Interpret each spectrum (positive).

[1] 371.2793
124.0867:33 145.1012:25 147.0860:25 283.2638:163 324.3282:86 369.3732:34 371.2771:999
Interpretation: Small ions: 145.1012 C11H13+, 124.0867 C6H10N3+. tR 7.0 min.

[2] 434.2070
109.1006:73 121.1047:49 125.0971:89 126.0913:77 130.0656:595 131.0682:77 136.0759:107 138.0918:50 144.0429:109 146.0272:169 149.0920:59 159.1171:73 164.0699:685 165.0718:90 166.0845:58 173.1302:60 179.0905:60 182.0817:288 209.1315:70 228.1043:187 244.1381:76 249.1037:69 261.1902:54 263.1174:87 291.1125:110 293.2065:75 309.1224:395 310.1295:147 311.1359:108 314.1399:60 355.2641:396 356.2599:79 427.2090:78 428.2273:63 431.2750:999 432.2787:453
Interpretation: The ion is C25H28N3O4+. This scan alone may not settle the call. tR 4.6 min.

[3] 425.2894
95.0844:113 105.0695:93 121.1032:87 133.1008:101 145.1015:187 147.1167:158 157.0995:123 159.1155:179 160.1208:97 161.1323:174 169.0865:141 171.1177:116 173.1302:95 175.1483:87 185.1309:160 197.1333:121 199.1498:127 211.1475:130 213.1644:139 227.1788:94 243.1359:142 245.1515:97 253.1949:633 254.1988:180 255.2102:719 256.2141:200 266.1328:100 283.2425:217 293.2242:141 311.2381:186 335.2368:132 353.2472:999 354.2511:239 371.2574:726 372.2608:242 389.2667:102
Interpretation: C24H41O6+; most likely C24H40O6 as [M+H]+. No structure assigned. Likely class: Steroids and steroid derivatives. tR 4.5 min.
Peak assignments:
m/z 105.0695 C8H9+
m/z 133.1008 C10H13+
m/z 145.1015 C11H13+
m/z 147.1167 C11H15+
m/z 161.1323 C12H17+
m/z 169.0865 C9H13O3+
m/z 171.1177 C13H15+
m/z 175.1483 C13H19+
m/z 197.1333 C15H17+
m/z 211.1475 C16H19+
m/z 213.1644 C16H21+
m/z 227.1788 C17H23+
m/z 283.2425 C21H31+
m/z 311.2381 C22H31O+
m/z 335.2368 C24H31O+ loss of H10O5
m/z 353.2472 C24H33O2+ loss of H8O4
m/z 371.2574 C24H35O3+ loss of 3 H2O

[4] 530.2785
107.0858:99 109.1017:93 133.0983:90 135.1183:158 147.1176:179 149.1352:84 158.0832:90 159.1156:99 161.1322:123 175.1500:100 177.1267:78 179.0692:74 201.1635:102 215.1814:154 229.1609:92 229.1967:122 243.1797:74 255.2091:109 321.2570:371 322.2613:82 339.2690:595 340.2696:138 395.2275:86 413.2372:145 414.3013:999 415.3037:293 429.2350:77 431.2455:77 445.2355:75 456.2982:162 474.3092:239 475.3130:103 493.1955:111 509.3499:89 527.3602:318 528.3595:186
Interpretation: The ion is C26H44NO8S+. tR 4.9 min.

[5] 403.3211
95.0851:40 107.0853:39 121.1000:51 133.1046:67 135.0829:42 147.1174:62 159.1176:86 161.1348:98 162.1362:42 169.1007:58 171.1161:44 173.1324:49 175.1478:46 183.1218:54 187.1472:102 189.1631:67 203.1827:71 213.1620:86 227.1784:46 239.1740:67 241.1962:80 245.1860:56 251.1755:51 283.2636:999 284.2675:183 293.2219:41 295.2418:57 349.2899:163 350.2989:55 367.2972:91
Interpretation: Losses from the precursor: 3 H2O to 349.2899. Small ions: 169.1007 C13H13+, 147.1174 C11H15+. Ranked ion formulas (unconfirmed): C26H43O3+ (30% of fragment height). tR 6.7 min.

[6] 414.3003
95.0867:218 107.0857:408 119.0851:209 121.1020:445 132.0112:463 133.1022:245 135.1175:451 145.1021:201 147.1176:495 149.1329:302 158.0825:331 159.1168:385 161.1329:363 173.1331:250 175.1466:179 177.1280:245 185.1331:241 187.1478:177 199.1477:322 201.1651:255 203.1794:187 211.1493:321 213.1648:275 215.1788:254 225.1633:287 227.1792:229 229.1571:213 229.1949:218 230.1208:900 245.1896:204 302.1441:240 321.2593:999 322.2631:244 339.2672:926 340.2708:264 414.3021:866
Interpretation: The ion is C26H40NO3+. Likely class: Steroids and steroid derivatives. tR 4.8 min.
Peak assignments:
m/z 107.0857 C8H11+
m/z 119.0851 C9H11+
m/z 121.1020 C9H13+
m/z 133.1022 C10H13+
m/z 135.1175 C10H15+
m/z 145.1021 C11H13+
m/z 147.1176 C11H15+
m/z 149.1329 C11H17+
m/z 159.1168 C12H15+
m/z 161.1329 C12H17+
m/z 173.1331 C13H17+
m/z 177.1280 C12H17O+
m/z 185.1331 C14H17+
m/z 187.1478 C14H19+
m/z 199.1477 C15H19+
m/z 203.1794 C15H23+
m/z 213.1648 C16H21+
m/z 215.1788 C16H23+
m/z 225.1633 C17H21+
m/z 227.1792 C17H23+
m/z 229.1949 C17H25+
m/z 245.1896 C17H25O+
m/z 414.3021 precursor

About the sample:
Organism: Acinonyx jubatus
Acquired on: maXis
Material: feces
Health: healthy
Treatment: Special Beef diet
Data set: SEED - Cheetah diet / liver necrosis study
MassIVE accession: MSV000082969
